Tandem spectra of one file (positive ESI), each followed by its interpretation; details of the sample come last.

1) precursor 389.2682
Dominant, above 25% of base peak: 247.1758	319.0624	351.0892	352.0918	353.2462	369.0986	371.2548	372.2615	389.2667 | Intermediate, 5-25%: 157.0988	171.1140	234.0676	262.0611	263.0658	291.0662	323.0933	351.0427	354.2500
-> The ion is C24H37O4+. This scan alone may not settle the call. Some main peaks are unassigned, so the spectrum may be mixed. It comes off at 3.3 min.

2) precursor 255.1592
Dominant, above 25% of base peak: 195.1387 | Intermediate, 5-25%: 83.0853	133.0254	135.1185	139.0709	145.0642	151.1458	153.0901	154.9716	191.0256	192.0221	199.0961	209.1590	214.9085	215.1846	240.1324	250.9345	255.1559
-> Best ion formula, uncertain: C14H23O4+. It comes off at 4.3 min.

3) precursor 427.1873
Dominant, above 25% of base peak: 177.0544 [C10H9O3+]	251.1362	265.1540 [C14H21N2O3+]	427.1821 [precursor] | Intermediate, 5-25%: 89.0597	117.0299 [C3H5N2O3+]	145.0293	150.0666 [C9H10O2+•]	163.0354 [C4H7N2O5+]	201.0842	266.1584	303.1643	350.2152	382.8415	396.9929	407.8671	409.1372	425.1535
-> Ion C23H27N2O6+, likely [M+H]+ of C23H26N2O6; structure open. It comes off at 3.2 min.
Possible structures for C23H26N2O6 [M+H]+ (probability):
COc1cc(C=CC(=O)NCCCNC(=O)C=Cc2ccc(O)c(OC)c2)ccc1O: 6%
COc1cc(C=CC(=O)NCCCCNC(=O)C=Cc2ccc(O)cc2O)ccc1O (in silico): 5%
COc1ccc(C=CC(=O)NCCCCNC(=O)C=Cc2ccc(O)c(O)c2)cc1O (in silico): 5%
COc1cc(C=CC(=O)NCCCCNC(=O)C=Cc2ccc(O)c(O)c2)ccc1O (in silico): 4%
none of these: 80%

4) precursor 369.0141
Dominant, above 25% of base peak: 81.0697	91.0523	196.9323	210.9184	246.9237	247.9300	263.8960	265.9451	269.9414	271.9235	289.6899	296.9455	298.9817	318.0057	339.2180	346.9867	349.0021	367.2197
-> Reads as inorganic or metal-containing ion. It comes off at 3.2 min.

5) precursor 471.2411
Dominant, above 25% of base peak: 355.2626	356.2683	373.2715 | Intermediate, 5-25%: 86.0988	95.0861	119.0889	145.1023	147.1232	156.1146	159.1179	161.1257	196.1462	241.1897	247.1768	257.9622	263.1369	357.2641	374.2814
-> Best ion formula, uncertain: C24H39O7S+. Some main peaks are unassigned, so the spectrum may be mixed. It comes off at 3.1 min.

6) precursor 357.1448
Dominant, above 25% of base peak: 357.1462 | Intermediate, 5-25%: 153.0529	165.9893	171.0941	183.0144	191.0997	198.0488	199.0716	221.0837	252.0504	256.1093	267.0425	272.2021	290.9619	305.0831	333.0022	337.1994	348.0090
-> Best ion formula, uncertain: C19H21N2O5+. This scan alone may not settle the call. It comes off at 2.7 min.

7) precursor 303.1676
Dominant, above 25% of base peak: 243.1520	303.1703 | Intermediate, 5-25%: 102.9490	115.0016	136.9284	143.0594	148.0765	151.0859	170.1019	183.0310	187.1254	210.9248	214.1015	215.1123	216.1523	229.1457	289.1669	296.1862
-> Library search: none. Formula: undetermined. Low-mass fragments fit 151.0859 C8H11N2O+. It comes off at 4.1 min.

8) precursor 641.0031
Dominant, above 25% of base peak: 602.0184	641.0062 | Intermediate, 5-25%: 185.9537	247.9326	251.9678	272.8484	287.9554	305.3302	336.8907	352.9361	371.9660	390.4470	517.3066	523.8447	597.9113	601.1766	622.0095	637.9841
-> Reads as inorganic or metal-containing ion. It comes off at 0.6 min.

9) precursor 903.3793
Dominant, above 25% of base peak: 463.1882	464.1924 | Intermediate, 5-25%: 465.1859 [C22H29N2O9+]	540.0083	561.2528 | Minor, below 5%: 240.1880	257.2441	396.0919	403.8717	464.0255	476.7797	488.2368	514.1379	552.2257	582.0270	706.7515	821.3136	884.5029
-> Likely Diferuloyl putrescine, COc1cc(C=CC(=O)NCCCCNC(=O)C=Cc2ccc(O)c(OC)c2)ccc1O (C24H28N2O6, [2M+Na]+). This ion alone may not settle the call. It comes off at 3.5 min.

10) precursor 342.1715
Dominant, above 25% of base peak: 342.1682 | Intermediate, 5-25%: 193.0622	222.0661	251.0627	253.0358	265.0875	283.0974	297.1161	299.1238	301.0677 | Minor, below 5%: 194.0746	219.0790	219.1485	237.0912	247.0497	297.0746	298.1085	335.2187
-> The ion is C20H24NO4+. This scan alone may not settle the call. It comes off at 2.4 min.

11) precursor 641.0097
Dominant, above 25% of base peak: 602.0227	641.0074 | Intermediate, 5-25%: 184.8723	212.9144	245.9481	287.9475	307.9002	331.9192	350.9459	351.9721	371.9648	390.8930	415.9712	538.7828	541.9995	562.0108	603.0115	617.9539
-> Reads as inorganic or metal-containing ion. It comes off at 1.2 min.

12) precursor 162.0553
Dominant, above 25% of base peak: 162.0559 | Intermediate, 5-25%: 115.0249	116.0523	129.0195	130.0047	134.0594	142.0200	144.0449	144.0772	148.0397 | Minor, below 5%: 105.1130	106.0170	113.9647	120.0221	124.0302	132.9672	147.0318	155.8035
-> The ion is C9H8NO2+. Possibly formed in the source. It comes off at 1.5 min.

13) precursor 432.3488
Dominant, above 25% of base peak: 414.3364 [C27H44NO2+ (loss of H2O)]	415.3480 | Intermediate, 5-25%: 109.1033	119.0847 [C9H11+]	166.0878	173.0150	187.1458	207.9624	254.0650	349.1138	360.0090	367.1194	411.4942	412.2675	412.7095	415.2261	429.7025	430.2579
-> The ion is C27H46NO3+. This scan alone may not settle the call. It comes off at 4.0 min.

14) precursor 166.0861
Dominant, above 25% of base peak: 120.0803 [C8H10N+ phenylalanine immonium]	166.0869 [precursor] | Intermediate, 5-25%: 84.9578	103.0532 [C8H7+ (loss of CH5NO2)]	120.9789	125.9846	143.9968 | Minor, below 5%: 78.0735	102.9693	110.0354
-> Best structure, with high confidence: Phenylalanine, NC(Cc1ccccc1)C(=O)O (C9H11NO2, [M+H]+). This scan alone may not settle the call. It comes off at 0.5 min.
Possible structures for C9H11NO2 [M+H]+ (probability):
Phenylalanine, NC(Cc1ccccc1)C(=O)O: 92%
none of these: 8%

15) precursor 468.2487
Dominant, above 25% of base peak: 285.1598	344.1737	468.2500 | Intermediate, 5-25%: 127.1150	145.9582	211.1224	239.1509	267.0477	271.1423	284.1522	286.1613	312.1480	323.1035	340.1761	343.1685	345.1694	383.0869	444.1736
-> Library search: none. Formula: undetermined. It comes off at 3.3 min.

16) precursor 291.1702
Dominant, above 25% of base peak: 166.0855 [C9H12NO2+] | Intermediate, 5-25%: 112.9965	131.0865	144.0986	167.0866	204.9974	245.0697	255.0934	264.0167	264.1302	275.2000	280.9178	291.1718 [precursor] | Minor, below 5%: 81.0326 [C5H5O+]	84.9552	125.9881	196.1393	239.0433
-> Best ion formula, uncertain: C16H23N2O3+. It comes off at 3.5 min.

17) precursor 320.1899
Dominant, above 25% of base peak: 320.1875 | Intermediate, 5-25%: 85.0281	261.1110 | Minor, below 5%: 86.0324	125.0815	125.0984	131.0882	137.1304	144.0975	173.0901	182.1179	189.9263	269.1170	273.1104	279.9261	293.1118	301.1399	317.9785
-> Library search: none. Formula: undetermined. Low-mass fragments fit 125.0815 C5H9N4+, 85.0281 C4H5O2+. It comes off at 3.6 min.

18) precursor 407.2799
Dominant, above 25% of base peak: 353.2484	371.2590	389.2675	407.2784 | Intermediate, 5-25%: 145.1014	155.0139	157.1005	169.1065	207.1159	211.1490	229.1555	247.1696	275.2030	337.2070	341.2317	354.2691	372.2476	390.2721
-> The ion is C24H39O5+. It comes off at 3.7 min.

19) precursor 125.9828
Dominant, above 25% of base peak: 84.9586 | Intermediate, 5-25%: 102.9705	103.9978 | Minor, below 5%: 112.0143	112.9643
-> Reads as inorganic or metal-containing ion. This scan alone may not settle the call. It comes off at 2.0 min.

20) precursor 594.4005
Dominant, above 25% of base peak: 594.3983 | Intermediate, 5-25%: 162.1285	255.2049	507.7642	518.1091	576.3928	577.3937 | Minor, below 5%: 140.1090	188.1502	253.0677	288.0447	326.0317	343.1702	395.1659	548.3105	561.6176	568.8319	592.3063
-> The ion is C33H56NO8+. This scan alone may not settle the call. It comes off at 3.1 min.

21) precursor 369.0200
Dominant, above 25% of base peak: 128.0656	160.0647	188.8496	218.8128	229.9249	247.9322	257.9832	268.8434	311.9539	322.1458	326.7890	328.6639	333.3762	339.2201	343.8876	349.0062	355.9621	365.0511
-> Reads as inorganic or metal-containing ion. It comes off at 3.7 min.

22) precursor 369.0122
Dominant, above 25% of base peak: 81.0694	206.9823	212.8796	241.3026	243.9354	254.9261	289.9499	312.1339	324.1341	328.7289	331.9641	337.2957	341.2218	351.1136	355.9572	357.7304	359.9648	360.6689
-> Reads as inorganic or metal-containing ion. It comes off at 4.4 min.

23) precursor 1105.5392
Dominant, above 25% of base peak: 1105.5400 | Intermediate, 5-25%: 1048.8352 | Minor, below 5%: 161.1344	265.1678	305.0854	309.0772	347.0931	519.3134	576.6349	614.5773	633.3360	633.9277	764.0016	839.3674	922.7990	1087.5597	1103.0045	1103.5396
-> Best ion formula, uncertain: C53H85O24+. This scan alone may not settle the call. It comes off at 3.5 min.

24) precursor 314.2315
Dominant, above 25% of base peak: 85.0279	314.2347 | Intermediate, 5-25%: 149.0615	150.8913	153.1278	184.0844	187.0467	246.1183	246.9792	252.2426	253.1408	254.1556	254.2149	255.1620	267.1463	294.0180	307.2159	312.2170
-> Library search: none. Formula: undetermined. Low-mass fragments fit 85.0279 C4H5O2+. It comes off at 4.0 min.

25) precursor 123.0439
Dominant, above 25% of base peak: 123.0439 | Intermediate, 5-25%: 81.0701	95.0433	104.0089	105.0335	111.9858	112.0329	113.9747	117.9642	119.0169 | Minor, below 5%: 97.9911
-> Best ion formula, uncertain: C7H7O2+. This scan alone may not settle the call. It comes off at 1.4 min.

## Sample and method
Organism or sample type: Homo sapiens
Mass spectrometer: impact
Study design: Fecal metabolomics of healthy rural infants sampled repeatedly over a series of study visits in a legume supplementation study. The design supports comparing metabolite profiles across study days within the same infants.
Run details: method: C18 reverse phase, ESI positive, Maxis Impact HD; time: day 24; extract: ethanol-water (9:1); clinical group: healthy; material: feces
Dataset: Malawi Legume Study
Keywords: Stool, metabolomics
MassIVE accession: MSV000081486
